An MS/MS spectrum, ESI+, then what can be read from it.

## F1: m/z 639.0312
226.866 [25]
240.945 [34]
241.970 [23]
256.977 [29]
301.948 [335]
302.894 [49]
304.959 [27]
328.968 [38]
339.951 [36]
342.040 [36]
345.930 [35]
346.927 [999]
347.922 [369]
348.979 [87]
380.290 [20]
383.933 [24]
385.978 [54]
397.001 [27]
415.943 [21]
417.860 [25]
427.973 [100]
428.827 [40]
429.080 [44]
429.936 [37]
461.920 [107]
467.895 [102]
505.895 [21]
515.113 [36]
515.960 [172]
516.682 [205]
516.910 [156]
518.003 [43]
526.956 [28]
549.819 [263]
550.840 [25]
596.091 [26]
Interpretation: Likely inorganic or metal-containing ion. Observed at 3.3 min.

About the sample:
Sample origin: Fungi
Instrument: amaZon X
Preparation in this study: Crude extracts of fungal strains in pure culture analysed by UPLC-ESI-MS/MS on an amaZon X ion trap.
Method: UPLC-ESI-MS/MS, amaZon X
Material: crude extract of pure fungal culture
Setting: root endosphere isolate
Title: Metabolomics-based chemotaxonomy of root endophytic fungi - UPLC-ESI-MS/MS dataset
